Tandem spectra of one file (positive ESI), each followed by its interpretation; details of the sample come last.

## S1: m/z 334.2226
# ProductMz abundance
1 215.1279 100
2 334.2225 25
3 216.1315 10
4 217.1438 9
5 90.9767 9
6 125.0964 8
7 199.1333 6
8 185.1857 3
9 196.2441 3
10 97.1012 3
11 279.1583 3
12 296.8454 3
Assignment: Formula candidates: C16H32NO6+, score 0.68. Under C16H32NO6+: peaks explained: 217.1438 C11H21O4+, 215.1279 C11H19O4+, 199.1333 C11H19O3+, 125.0964 C8H13O+. RT = 2.6 min

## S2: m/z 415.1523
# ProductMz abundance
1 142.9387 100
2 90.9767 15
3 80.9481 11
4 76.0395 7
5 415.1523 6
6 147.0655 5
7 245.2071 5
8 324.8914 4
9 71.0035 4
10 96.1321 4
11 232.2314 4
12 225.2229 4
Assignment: Low-mass fragments fit 147.0655 C6H11O4+, 76.0395 C2H6NO2+. RT = 4.0 min

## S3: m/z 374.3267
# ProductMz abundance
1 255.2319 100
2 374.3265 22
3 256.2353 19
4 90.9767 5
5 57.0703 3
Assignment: Tentatively bis(2-hydroxyethyl)-methyl-(2-tetradecanoyloxyethyl)azanium, CCCCCCCCCCCCCC(=O)OCC[N+](C)(CCO)CCO or a related isomer (C21H44NO4, [M]+). Confidence 0.60. RT = 5.0 min.
Ranked candidates for C21H44NO4 [M]+: bis(2-hydroxyethyl)-methyl-(2-tetradecanoyloxyethyl)azanium, CCCCCCCCCCCCCC(=O)OCC[N+](C)(CCO)CCO, p=60% | something else, p=40%
Peak formulas, by exact mass: 374.3265 C21H44NO4+ (precursor) | 255.2319 C16H31O2+

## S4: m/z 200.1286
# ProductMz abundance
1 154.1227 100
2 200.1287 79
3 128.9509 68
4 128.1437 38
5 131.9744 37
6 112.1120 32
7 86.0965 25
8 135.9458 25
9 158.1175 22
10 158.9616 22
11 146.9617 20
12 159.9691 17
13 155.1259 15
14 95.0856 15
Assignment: Likely formula C10H17NO3 ([M+H]+, ion C10H18NO3+). Confidence 0.76. RT = 3.1 min.
Peak formulas, by exact mass: 200.1287 C10H18NO3+ (precursor) | 158.1175 C8H16NO2+ (C2H2O lost) | 154.1227 C9H16NO+ (CH2O2 lost) | 128.1437 C8H18N+ (C2O3 lost) | 112.1120 C7H14N+ (C3H4O3 lost) | 95.0856 C7H11+ | 86.0965 C5H12N+

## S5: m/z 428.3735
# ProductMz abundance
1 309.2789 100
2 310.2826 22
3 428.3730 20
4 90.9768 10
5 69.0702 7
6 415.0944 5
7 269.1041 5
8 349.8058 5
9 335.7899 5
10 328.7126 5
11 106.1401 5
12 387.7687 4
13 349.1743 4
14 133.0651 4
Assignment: Tentatively CCCCCCCCC=CCCCCCCCC(=O)OCC[N+](C)(CCO)CCO or a related isomer (C25H50NO4, [M]+). This scan alone may not settle the call. Confidence 0.53. RT = 5.5 min.
Ranked candidates for C25H50NO4 [M]+: CCCCCCCCC=CCCCCCCCC(=O)OCC[N+](C)(CCO)CCO, p=53% | something else, p=47%
Peak formulas, by exact mass: 428.3730 C25H50NO4+ (precursor) | 309.2789 C20H37O2+ | 133.0651 C9H9O+ | 69.0702 C5H9+

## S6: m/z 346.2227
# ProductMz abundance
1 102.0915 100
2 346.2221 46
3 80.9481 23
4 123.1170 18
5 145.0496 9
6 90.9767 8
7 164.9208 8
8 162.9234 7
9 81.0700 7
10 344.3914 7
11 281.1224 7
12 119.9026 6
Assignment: Low-mass fragments fit 145.0496 C6H9O4+, 123.1170 C9H15+, 102.0915 C5H12NO+, 81.0700 C6H9+. Formula candidates: C17H32NO6+, score 0.40. RT = 1.3 min

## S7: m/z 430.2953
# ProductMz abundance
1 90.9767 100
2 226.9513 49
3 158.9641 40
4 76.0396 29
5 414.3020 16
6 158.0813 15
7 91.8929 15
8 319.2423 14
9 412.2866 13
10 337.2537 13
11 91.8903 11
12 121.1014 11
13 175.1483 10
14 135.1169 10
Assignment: Ion formula probably C26H40NO4+. This ion alone may not settle the call. Much of the strong signal is not assigned to this ion. RT = 3.9 min

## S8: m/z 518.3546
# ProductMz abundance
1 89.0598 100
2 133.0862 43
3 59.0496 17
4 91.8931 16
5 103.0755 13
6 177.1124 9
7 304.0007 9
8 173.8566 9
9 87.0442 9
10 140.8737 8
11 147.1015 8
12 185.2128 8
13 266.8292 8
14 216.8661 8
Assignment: Likely formula C23H48O11 ([M+NH4]+, ion C23H52NO11+). This scan alone may not settle the call. Confidence 0.88. RT = 3.0 min.
Ranked candidates for C23H48O11 [M+NH4]+: CC(C)OCCOCCOCCOCCOCCOCCOCCOCCOCCOCCO, p=12% | CCOCCOCCOCCOCCOCCOCCOCCOCCOCCOCCOC, p=10% | CCCOCCOCCOCCOCCOCCOCCOCCOCCOCCOCCO, p=4% | something else, p=74%
Peak formulas, by exact mass: 177.1124 C8H17O4+ | 147.1015 C7H15O3+ | 133.0862 C6H13O3+ | 103.0755 C5H11O2+ | 89.0598 C4H9O2+ | 87.0442 C4H7O2+ | 59.0496 C3H7O+

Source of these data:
Species: Homo sapiens
Instrument: Q Exactive
This injection: material: serum
Study: U19 T1000 Serum Untargeted Metabolomics
Tags: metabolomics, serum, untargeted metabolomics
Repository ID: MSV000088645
